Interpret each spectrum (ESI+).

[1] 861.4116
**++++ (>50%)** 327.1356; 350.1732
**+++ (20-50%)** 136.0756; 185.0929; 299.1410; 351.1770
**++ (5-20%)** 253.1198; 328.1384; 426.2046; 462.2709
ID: Formula: undetermined. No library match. tR 4.0 min.

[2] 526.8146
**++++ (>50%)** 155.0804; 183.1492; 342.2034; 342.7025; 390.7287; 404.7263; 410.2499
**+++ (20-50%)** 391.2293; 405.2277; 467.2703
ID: Formula: undetermined. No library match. tR 4.0 min.

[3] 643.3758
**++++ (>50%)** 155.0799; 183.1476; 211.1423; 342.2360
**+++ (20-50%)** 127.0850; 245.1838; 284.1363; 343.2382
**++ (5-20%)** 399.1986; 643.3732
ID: Formula: undetermined. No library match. tR 4.1 min.

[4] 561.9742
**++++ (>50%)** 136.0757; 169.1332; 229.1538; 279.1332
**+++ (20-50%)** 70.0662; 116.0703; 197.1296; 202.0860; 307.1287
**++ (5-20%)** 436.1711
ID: By mass alone: 116.0703 C5H10NO2+, 70.0662 C4H8N+. Often a marker: 70.0662 (proline immonium); isomers are possible. Formula: undetermined. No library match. tR 4.2 min.

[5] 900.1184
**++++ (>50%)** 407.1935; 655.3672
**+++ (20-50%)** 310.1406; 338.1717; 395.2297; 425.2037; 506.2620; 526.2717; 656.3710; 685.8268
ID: Formula: undetermined. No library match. tR 4.3 min.

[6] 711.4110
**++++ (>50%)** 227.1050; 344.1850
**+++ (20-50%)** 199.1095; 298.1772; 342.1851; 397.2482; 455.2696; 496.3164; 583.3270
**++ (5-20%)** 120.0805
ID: Formula: undetermined. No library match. tR 4.4 min.

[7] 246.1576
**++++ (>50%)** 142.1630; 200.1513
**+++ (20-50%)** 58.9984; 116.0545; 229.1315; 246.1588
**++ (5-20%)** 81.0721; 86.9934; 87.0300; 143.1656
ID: Neutral losses: NH3 to 229.1315, CH2O2 to 200.1513. Formula: undetermined. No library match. tR 4.7 min.

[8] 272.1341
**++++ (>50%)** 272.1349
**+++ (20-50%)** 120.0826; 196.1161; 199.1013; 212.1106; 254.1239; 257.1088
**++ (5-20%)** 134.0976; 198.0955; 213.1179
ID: Neutral losses: H2O to 254.1239. By mass alone: 134.0976 C9H12N+. Formula: undetermined. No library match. tR 4.7 min.

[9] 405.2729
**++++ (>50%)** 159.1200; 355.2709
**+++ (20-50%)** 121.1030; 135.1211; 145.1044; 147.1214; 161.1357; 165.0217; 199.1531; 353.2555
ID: Formula: undetermined. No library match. tR 5.1 min.

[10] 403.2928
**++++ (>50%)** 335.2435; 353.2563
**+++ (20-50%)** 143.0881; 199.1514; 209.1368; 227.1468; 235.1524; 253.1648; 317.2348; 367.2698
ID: Formula: undetermined. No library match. tR 5.6 min.

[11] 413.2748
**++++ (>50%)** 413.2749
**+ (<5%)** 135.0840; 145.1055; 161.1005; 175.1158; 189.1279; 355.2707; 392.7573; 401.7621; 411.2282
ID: Formula: undetermined. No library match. tR 5.7 min.

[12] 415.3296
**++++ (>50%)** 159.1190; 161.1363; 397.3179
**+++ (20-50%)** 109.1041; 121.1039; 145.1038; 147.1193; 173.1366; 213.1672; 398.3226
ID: Neutral losses: H2O to 397.3179. Formula: undetermined. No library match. tR 5.7 min.

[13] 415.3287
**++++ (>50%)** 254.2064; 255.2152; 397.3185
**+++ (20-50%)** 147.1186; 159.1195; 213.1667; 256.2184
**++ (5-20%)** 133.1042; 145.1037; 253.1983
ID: Neutral losses: H2O to 397.3185. Formula: undetermined. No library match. tR 6.2 min.

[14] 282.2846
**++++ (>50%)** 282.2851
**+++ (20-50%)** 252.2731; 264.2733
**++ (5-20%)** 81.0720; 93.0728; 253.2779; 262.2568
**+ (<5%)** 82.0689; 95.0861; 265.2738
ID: Neutral losses: H2O to 264.2733. Formula: undetermined. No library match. tR 6.2 min.

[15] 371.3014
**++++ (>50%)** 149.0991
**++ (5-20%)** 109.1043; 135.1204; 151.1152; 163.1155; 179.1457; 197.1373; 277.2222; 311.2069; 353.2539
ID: Formula: undetermined. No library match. tR 6.3 min.

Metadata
Organism or sample type: Mus musculus
Mass spectrometer: impact
Preparation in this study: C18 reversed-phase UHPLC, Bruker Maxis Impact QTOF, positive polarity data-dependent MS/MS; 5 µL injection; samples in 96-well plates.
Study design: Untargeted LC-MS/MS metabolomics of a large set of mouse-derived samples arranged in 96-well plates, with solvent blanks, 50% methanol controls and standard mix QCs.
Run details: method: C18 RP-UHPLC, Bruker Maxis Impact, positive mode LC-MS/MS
